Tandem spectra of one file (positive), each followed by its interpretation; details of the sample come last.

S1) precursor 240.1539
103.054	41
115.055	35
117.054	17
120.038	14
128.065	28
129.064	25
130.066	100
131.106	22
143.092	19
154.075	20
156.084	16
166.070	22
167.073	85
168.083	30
By mass alone: 117.054 C5H9O3+. Formula: undetermined. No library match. Elutes at 16.2 min.

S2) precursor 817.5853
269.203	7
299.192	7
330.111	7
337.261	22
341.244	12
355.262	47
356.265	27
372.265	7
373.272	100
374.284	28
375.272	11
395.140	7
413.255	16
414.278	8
Ion formula probably C48H81O10+. Elutes at 15.6 min.
Annotated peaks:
m/z 413.255 C22H37O7+
m/z 373.272 C24H37O3+
m/z 355.262 C24H35O2+
m/z 337.261 C17H37O6+

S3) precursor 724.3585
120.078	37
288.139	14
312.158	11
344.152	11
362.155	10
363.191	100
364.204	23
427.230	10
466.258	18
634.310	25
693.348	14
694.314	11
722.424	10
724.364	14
Candidate ion formulas, none certain: C36H54NO14+ (92% of fragment height). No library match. Elutes at 15.7 min.

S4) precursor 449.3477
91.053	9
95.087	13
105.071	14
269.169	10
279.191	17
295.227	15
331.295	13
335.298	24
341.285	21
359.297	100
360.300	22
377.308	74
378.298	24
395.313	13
Ion formula probably C24H49O7+. Elutes at 15.6 min.
Annotated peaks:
m/z 395.313 C24H43O4+
m/z 377.308 C24H41O3+
m/z 359.297 C24H39O2+
m/z 335.298 C22H39O2+
m/z 105.071 C8H9+
m/z 95.087 C7H11+
m/z 91.053 C7H7+

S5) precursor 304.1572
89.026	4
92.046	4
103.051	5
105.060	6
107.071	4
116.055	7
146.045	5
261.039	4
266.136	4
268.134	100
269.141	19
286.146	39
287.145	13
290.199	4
Likely formula C17H21NO4 ([M+H]+, ion C17H22NO4+). Elutes at 16.1 min.
Structure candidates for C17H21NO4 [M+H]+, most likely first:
Hydromorphinol, CN1CCC23c4c5ccc(O)c4OC2C(O)CCC3(O)C1C5 0.33
nor-6-Oxycodol, COc1ccc2c3c1OC1C(O)CCC4(O)C(C2)NCCC314 0.07
not listed 0.60
Annotated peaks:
m/z 286.146 C17H20NO3+
m/z 268.134 C17H18NO2+
m/z 146.045 C5H8NO4+
m/z 107.071 C4H11O3+

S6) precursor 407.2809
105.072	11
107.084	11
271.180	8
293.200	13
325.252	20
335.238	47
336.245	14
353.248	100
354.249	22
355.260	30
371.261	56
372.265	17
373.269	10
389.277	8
Likely 3-alpha-7-beta-12-keto, CC(CCC(=O)O)C1CCC2C3C(O)CC4CC(O)CCC4(C)C3CC(=O)C12C or a close isomer (C24H38O5, [M+H]+). Elutes at 17.2 min.
Structure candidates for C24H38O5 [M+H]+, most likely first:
3-alpha-7-beta-12-keto, CC(CCC(=O)O)C1CCC2C3C(O)CC4CC(O)CCC4(C)C3CC(=O)C12C 0.30
3alpha,12beta-Dihydroxy-11-oxo-5beta-cholan-24-oic Acid, CC(CCC(=O)O)C1CCC2C3CCC4CC(O)CCC4(C)C3C(=O)C(O)C12C 0.04
3alpha,9alpha-Dihydroxy-11-oxo-5beta-cholan-24-oic Acid, CC(CCC(=O)O)C1CCC2C3CCC4CC(O)CCC4(C)C3(O)C(=O)CC12C 0.03
CC(CCC(=O)O)C1CCC2C3C(O)C(=O)C4CC(O)CCC4(C)C3CCC12C 0.03
not listed 0.60
Annotated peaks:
m/z 371.261 C24H35O3+
m/z 353.248 C24H33O2+
m/z 335.238 C24H31O+
m/z 325.252 C23H33O+
m/z 107.084 C8H11+
m/z 105.072 C8H9+

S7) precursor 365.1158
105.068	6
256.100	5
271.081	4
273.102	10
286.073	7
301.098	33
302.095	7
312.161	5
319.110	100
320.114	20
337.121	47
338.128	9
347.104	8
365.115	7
Ion formula probably C20H17N2O5+. Elutes at 14.9 min.
Structure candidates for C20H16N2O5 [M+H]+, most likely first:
COc1cc(-c2nc(C(=O)O)cc3c2[nH]c2ccccc23)cc(OC)c1O 0.21
not listed 0.79
Annotated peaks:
m/z 365.115 precursor
m/z 347.104 C20H15N2O4+
m/z 337.121 C19H17N2O4+
m/z 319.110 C19H15N2O3+
m/z 301.098 C19H13N2O2+
m/z 286.073 C15H12NO5+
m/z 273.102 C18H13N2O+
m/z 105.068 C8H9+

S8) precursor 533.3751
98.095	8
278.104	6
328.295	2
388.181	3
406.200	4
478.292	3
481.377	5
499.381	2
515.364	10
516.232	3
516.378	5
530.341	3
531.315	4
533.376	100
Losses from the precursor: H2O to 515.364. By mass alone: 98.095 C6H12N+. Candidate ion formulas, none certain: C34H49N2O3+ (54% of fragment height). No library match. Elutes at 14.9 min.

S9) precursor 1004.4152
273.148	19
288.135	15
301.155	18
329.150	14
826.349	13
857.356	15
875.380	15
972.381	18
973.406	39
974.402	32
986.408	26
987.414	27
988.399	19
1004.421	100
Losses from the precursor: H2O to 986.408, CH2O to 974.402, CH4O to 972.381. Formula: undetermined. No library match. Elutes at 17.1 min.

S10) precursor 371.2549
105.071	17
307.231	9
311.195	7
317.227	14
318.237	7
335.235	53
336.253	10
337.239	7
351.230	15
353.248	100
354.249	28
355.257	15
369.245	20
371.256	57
Ion formula C24H35O3+; adduct and structure open. This scan alone may not settle the call. Elutes at 15.1 min.
Structure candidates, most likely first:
3-oxochola-4,6-dien-24-oate, CC(CCC(=O)O)C1CCC2C3C=CC4=CC(=O)CCC4(C)C3CCC12C as [M+H]+ 0.25
3,12-Diketocholanic acid, CC(CCC(=O)O)C1CCC2C3CCC4CC(=O)CCC4(C)C3CC(=O)C12C as [M+H-H2O]+ 0.04
not listed 0.71
Annotated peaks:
m/z 371.256 precursor
m/z 353.248 C24H33O2+
m/z 335.235 C24H31O+
m/z 317.227 C24H29+
m/z 105.071 C8H9+

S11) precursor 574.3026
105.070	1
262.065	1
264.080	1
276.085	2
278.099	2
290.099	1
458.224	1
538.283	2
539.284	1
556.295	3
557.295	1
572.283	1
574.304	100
Losses from the precursor: H2O to 556.295, 2 H2O to 538.283. Candidate ion formulas, none certain: C29H45NNaO9+ (100% of fragment height); C24H49NO12P+ (100% of fragment height). If right, neutral C29H45NO9, [M+Na]+. Under C29H45NNaO9+: peaks explained: 556.295 C29H43NNaO8+, 105.070 C8H9+. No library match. Elutes at 14.9 min.

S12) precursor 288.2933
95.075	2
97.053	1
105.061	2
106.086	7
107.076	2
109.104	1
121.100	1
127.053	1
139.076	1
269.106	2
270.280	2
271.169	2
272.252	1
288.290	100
Losses from the precursor: H2O to 270.280. Formula: undetermined. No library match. Elutes at 15.4 min.

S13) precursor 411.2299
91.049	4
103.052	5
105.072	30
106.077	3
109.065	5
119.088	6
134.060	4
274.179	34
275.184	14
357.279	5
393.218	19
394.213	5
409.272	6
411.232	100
Losses from the precursor: H2O to 393.218. Candidate ion formulas, none certain: C19H36N2NaO4S+ (83% of fragment height). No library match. Elutes at 15.9 min.

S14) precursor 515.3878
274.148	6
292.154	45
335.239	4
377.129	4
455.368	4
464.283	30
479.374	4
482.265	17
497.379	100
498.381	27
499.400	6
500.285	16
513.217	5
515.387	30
Ion formula probably C31H51N2O4+. Elutes at 15.6 min.
Annotated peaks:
m/z 515.387 precursor
m/z 497.379 C31H49N2O3+
m/z 455.368 C29H47N2O2+
m/z 292.154 C16H22NO4+

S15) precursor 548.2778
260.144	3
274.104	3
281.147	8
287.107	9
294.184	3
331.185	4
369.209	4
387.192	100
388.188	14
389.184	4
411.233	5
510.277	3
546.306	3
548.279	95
Candidate ion formulas, none certain: C31H38N3O6+ (93% of fragment height). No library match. Elutes at 17.3 min.

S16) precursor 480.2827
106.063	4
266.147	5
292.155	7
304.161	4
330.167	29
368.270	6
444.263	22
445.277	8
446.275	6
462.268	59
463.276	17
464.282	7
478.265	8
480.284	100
Losses from the precursor: H2O to 462.268, 2 H2O to 444.263. Formula: undetermined. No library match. Elutes at 16.3 min.

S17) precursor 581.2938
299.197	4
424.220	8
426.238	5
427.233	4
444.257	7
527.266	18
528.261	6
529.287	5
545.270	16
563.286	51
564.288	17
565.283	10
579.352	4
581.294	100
Losses from the precursor: H2O to 563.286, 2 H2O to 545.270. Candidate ion formulas, none certain: C25H45N2O13+ (87% of fragment height). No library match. Elutes at 15.4 min.

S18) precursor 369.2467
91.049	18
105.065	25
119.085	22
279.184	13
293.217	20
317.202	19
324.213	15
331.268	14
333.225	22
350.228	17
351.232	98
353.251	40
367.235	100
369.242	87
Ion formula probably C24H33O3+. This ion alone may not settle the call. Much of the strong signal is not assigned to this ion. Elutes at 16.0 min.

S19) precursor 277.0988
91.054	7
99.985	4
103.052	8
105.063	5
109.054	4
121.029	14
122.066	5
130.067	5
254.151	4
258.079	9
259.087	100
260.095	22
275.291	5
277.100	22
Ion formula probably C17H13N2O2+. Elutes at 15.3 min.
Annotated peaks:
m/z 277.100 precursor
m/z 259.087 C17H11N2O+
m/z 130.067 C9H8N+
m/z 121.029 C7H5O2+
m/z 91.054 C7H7+

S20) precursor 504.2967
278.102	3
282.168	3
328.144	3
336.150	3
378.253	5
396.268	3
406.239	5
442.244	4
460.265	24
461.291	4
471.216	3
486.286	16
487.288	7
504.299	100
Losses from the precursor: H2O to 486.286, HNCO to 461.291. Formula: undetermined. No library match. Elutes at 16.3 min.

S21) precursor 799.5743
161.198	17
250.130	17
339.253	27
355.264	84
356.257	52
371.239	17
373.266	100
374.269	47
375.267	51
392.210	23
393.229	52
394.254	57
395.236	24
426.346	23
Ion formula probably C48H79O9+. This ion alone may not settle the call. Elutes at 16.6 min.
Annotated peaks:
m/z 395.236 C29H31O+
m/z 393.229 C22H33O6+
m/z 375.267 C27H35O+
m/z 355.264 C24H35O2+
m/z 339.253 C20H35O4+

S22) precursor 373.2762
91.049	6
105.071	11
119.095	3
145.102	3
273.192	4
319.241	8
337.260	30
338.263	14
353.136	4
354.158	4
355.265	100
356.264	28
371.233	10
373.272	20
Likely formula C24H36O3 ([M+H]+, ion C24H37O3+). Elutes at 15.5 min.
Annotated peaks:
m/z 373.272 precursor
m/z 355.265 C24H35O2+
m/z 319.241 C24H31+
m/z 105.071 C8H9+

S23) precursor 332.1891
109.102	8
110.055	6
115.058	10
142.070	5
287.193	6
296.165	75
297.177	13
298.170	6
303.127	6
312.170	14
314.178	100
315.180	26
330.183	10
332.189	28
Ion formula probably C19H26NO4+. Elutes at 15.5 min.
Annotated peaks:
m/z 314.178 C19H24NO3+
m/z 296.165 C19H22NO2+
m/z 109.102 C8H13+

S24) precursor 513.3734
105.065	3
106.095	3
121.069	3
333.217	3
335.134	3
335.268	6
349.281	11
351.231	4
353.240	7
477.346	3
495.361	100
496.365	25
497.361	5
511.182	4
Losses from the precursor: H2O to 495.361. Candidate ion formulas, none certain: C31H49N2O4+ (65% of fragment height). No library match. Elutes at 15.0 min.

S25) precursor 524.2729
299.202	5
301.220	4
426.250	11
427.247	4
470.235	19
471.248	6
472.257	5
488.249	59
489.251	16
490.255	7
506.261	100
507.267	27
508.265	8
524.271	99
Losses from the precursor: H2O to 506.261, 2 H2O to 488.249, 3 H2O to 470.235. Candidate ion formulas, none certain: C30H36F2N3O3+ (93% of fragment height). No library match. Elutes at 16.3 min.

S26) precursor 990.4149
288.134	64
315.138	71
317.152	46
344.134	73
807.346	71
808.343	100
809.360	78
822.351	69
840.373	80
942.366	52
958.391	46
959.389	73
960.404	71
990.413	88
Losses from the precursor: CH2O to 960.404, CH4O to 958.391. Formula: undetermined. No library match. Elutes at 15.4 min.

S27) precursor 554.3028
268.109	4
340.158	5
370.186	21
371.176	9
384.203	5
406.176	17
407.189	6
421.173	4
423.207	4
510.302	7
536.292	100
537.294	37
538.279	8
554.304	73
Losses from the precursor: H2O to 536.292. Candidate ion formulas, none certain: C28H44NO10+ (94% of fragment height); C34H40N3O4+ (94% of fragment height). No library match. Elutes at 15.5 min.

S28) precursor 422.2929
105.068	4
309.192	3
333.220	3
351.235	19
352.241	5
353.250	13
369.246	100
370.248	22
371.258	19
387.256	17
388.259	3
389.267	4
Losses from the precursor: H2O + NH3 to 387.256. Candidate ion formulas, none certain: C24H40NO5+ (93% of fragment height). Under C24H40NO5+: fragments: 387.256 C24H35O4+, 369.246 C24H33O3+, 351.235 C24H31O2+. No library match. Elutes at 16.0 min.

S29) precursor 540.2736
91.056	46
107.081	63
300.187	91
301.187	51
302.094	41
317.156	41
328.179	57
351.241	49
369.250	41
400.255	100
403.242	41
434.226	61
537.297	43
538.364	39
Formula: undetermined. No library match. Elutes at 17.0 min.

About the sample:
Organism: Micromonospora aurantiaca
Acquired on: micrOTOF-Q II
Preparation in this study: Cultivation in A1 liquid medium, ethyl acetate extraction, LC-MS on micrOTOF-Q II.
Material: culture extract
Medium: A1 liquid medium
Extract: ethyl acetate
Dataset: Dataset Creation from GNPS Molcular Networking - LOTE03
MassIVE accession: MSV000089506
